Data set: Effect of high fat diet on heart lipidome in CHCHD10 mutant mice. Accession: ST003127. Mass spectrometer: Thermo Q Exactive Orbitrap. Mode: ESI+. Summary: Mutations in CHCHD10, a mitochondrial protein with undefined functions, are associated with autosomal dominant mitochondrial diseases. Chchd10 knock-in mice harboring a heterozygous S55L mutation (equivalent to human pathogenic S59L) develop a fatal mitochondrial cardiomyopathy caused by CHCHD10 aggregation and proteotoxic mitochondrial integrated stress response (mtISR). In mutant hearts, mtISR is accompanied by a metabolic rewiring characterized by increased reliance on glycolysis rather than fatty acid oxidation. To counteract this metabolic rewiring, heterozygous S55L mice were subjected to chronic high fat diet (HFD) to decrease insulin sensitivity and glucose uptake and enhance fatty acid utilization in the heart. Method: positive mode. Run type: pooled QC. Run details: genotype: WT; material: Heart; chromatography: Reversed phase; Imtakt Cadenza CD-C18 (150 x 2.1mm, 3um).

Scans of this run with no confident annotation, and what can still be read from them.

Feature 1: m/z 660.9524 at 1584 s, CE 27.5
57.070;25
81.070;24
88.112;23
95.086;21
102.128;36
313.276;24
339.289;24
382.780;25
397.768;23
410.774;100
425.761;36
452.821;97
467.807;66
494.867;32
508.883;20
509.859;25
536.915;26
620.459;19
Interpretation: Likely inorganic or metal-containing ion. (p = 0.80)

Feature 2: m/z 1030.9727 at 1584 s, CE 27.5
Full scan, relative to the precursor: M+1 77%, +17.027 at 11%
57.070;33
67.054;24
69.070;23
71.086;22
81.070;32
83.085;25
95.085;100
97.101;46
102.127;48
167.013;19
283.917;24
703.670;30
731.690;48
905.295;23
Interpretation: Fragments: 731.690 C48H91O4+, 97.101 C7H13+, 95.085 C7H11+, 83.085 C6H11+, 81.070 C6H9+, 57.070 C4H9+. Best ion formula, uncertain: C66H128NO6+. (p = 0.73)

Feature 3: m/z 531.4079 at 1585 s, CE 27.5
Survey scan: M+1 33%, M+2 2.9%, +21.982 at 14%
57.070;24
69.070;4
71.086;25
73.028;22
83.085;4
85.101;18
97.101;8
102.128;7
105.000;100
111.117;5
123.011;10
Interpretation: Likely CCCCCCCCCCCCOC(=O)CCSCCC(=O)OCCCCCCC(O)CCCCC or a close isomer (C30H58O5S, [M+H]+). (p = 0.86).
Structure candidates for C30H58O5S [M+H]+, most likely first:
Didodecyl 3,3'-sulphinylbispropionate, CCCCCCCCCCCCOC(=O)CC[S+]([O-])CCC(=O)OCCCCCCCCCCCC: 0.30
CCCCCCCCCCCCOC(=O)CCSCCC(=O)OCCCCCCC(O)CCCCC: 0.05
CCCCCCCCCCCCOC(=O)CCSCC(O)C(=O)OCCCCCCCCCCCC: 0.04
CC(C)CCCCCCCCCOC(=O)CC[S+]([O-])CCC(=O)OCCCCCCCCCC(C)C (in silico): 0.03
CCCCCCCCCCCCOC(=O)CCSCCC(=O)OCCCCCCCCCCCCO (in silico): 0.03
not listed: 0.55

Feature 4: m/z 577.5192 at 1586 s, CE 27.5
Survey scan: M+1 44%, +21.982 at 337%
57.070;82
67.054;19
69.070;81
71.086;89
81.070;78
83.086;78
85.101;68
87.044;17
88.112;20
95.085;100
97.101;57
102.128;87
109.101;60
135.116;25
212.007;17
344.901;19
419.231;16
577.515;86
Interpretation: Small ions: 102.128 C6H16N+, 95.085 C7H11+, 85.101 C6H13+, 83.086 C6H11+, 81.070 C6H9+, 71.086 C5H11+, 69.070 C5H9+, 57.070 C4H9+.

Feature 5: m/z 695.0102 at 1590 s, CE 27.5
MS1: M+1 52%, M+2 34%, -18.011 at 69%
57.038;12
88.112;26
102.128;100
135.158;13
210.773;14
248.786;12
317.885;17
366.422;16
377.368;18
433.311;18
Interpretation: Small ions: 102.128 C6H16N+, 88.112 C5H14N+.

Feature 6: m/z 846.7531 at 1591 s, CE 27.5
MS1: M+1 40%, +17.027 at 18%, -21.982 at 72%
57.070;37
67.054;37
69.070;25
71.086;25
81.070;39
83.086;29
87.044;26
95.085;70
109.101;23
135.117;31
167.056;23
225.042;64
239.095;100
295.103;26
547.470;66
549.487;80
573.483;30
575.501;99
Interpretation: The ion is C53H100NO6+. (p = 0.98)

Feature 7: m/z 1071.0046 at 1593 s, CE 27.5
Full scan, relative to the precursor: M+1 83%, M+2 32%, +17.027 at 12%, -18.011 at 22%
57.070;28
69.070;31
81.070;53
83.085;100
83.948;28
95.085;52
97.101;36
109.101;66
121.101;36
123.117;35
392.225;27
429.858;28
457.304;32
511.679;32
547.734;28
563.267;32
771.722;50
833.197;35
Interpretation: Best ion formula, uncertain: C69H132NO6+.

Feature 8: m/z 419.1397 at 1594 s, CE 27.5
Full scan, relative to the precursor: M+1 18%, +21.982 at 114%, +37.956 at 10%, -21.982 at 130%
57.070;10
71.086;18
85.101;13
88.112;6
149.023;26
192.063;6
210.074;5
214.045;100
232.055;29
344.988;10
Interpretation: Best ion formula, uncertain: C16H21F6N2O4+. This spectrum alone may not be enough to confirm it. (p = 0.57)

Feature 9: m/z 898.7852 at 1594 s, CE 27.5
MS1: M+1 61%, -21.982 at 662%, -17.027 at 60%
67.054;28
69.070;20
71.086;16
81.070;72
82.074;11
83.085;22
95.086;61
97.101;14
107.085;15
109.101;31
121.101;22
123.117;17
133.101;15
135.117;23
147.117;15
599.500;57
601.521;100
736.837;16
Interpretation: Fragments: 109.101 C8H13+, 95.086 C7H11+, 81.070 C6H9+, 67.054 C5H7+. The ion is C57H104NO6+. (p = 1.00)

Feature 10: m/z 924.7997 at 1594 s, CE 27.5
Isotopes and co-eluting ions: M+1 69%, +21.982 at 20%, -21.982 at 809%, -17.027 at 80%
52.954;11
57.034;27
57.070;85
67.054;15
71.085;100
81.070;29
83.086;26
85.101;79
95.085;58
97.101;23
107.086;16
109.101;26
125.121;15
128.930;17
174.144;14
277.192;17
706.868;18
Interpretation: Best ion formula, uncertain: C59H106NO6+.

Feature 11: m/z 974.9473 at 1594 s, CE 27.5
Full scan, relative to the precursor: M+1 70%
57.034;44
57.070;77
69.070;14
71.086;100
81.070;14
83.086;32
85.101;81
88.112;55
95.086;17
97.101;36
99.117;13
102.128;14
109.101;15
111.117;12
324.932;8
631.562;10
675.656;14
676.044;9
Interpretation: Small ions: 97.101 C7H13+, 95.086 C7H11+, 88.112 C5H14N+, 85.101 C6H13+, 83.086 C6H11+, 71.086 C5H11+, 57.070 C4H9+, 57.034 C3H5O+.

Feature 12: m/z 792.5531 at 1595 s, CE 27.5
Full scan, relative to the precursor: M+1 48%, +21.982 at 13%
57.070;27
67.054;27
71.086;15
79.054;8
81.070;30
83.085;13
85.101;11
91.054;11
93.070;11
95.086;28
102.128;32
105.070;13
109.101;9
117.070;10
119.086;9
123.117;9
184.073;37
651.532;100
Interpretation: The ion is C45H79NO8P+. (p = 0.97)

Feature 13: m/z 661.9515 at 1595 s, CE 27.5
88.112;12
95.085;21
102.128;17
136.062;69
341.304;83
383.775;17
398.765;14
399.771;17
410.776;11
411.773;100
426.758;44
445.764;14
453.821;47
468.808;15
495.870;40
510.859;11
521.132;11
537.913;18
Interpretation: Small ions: 136.062 C5H6N5+, 102.128 C6H16N+, 95.085 C7H11+, 88.112 C5H14N+. Commonly read as 136.062 (protonated adenine), though other structures fit.

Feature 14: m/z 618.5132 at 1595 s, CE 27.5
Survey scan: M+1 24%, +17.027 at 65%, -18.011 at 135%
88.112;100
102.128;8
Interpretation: Small ions: 102.128 C6H16N+, 88.112 C5H14N+.

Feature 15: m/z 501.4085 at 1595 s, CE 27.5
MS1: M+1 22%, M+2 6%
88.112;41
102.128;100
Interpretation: Small ions: 102.128 C6H16N+, 88.112 C5H14N+.
